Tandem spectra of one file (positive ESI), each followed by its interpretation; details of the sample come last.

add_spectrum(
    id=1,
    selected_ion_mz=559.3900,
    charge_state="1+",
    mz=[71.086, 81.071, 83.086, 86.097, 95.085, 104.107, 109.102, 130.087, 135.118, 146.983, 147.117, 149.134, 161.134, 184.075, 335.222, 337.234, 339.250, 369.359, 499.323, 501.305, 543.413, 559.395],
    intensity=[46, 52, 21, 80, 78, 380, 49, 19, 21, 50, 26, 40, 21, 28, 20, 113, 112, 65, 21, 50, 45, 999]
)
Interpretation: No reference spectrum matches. No formula scored well. Small ions: 147.117 C11H15+, 104.107 C5H14NO+, 95.085 C7H11+, 86.097 C5H12N+, 83.086 C6H11+, 81.071 C6H9+, 71.086 C5H11+. Possible markers: 104.107 (choline). RT = 5.6 min

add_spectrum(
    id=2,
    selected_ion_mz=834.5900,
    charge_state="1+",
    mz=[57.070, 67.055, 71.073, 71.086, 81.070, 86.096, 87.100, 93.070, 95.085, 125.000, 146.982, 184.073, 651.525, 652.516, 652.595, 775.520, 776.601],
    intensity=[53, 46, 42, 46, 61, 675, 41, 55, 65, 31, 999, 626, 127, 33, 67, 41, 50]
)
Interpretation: Likely formula C46H86NO8P ([M+Na]+, ion C46H86NNaO8P+). Likely class: Glycerophospholipids. (p = 0.83). RT = 5.6 min.
Fragment ions: 57.070 C4H9+; 67.055 C5H7+; 71.086 C5H11+; 81.070 C6H9+; 86.096 C5H12N+; 93.070 C7H9+; 95.085 C7H11+; 146.982 C2H5NaO4P+; 775.520 C43H77NaO8P+ (C3H9N lost)

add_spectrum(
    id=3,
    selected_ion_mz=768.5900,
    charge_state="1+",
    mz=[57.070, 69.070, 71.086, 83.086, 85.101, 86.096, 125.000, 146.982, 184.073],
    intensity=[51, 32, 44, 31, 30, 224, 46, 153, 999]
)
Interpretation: Best ion formula, uncertain: C44H83NO7P+. Likely class: Glycerophospholipids. (p = 0.85). RT = 5.6 min.
Fragment ions: 57.070 C4H9+; 71.086 C5H11+; 86.096 C5H12N+; 125.000 C2H6O4P+; 184.073 C5H15NO4P+

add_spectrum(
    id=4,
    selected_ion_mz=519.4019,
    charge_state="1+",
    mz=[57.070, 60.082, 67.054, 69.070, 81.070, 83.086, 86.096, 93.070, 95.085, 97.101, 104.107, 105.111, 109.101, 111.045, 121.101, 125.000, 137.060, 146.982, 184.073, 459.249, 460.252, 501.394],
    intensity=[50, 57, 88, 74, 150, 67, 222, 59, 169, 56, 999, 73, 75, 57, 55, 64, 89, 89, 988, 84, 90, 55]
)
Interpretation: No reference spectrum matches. No formula scored well. Small ions: 121.101 C9H13+, 109.101 C8H13+, 104.107 C5H14NO+, 97.101 C7H13+, 95.085 C7H11+, 93.070 C7H9+, 86.096 C5H12N+, 83.086 C6H11+, 81.070 C6H9+, 69.070 C5H9+, 67.054 C5H7+, 60.082 C3H10N+. Possible markers: 104.107 (choline). RT = 5.6 min

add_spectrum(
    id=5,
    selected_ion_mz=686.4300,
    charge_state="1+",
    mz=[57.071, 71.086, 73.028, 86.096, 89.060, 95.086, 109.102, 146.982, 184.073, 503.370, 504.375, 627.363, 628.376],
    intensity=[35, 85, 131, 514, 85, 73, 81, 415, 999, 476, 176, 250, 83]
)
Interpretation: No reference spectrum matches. No formula scored well. Small ions: 95.086 C7H11+, 89.060 C4H9O2+, 86.096 C5H12N+, 73.028 C3H5O2+, 71.086 C5H11+. RT = 5.6 min

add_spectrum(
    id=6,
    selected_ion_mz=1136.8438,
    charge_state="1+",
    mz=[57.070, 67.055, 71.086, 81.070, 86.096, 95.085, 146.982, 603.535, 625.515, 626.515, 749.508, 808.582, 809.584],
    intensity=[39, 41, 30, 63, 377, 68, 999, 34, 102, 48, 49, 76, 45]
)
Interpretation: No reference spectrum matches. No formula scored well. Small ions: 95.085 C7H11+, 86.096 C5H12N+, 81.070 C6H9+. RT = 5.5 min

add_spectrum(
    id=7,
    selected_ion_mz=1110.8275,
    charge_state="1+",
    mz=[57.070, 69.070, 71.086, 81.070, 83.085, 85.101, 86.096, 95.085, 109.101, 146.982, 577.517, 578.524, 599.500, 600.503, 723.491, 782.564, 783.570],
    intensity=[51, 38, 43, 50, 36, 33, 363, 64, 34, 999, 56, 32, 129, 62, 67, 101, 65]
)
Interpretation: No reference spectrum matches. No formula scored well. Small ions: 95.085 C7H11+, 86.096 C5H12N+, 81.070 C6H9+, 57.070 C4H9+. RT = 5.5 min

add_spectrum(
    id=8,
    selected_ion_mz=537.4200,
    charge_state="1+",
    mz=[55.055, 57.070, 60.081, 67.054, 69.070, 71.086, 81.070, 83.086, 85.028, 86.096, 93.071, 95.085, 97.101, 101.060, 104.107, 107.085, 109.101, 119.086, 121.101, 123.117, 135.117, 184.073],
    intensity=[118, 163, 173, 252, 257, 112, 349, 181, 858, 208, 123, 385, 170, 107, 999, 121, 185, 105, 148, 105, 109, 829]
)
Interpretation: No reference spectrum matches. No formula scored well. Small ions: 135.117 C10H15+, 123.117 C9H15+, 121.101 C9H13+, 119.086 C9H11+, 109.101 C8H13+, 107.085 C8H11+, 104.107 C5H14NO+, 97.101 C7H13+, 95.085 C7H11+, 93.071 C7H9+, 86.096 C5H12N+, 85.028 C4H5O2+, 83.086 C6H11+, 81.070 C6H9+, 71.086 C5H11+, 69.070 C5H9+, 67.054 C5H7+, 60.081 C3H10N+, 57.070 C4H9+, 55.055 C4H7+. Possible markers: 104.107 (choline), 85.028 (the acylcarnitine marker). RT = 5.5 min

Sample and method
Organism or sample type: Homo sapiens
Acquired on: Q Exactive
Preparation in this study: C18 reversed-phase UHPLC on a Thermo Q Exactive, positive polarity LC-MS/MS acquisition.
Material: blood plasma
Method: C18 RP-UHPLC, positive mode, Q Exactive
Dataset: ONR HumanStudy
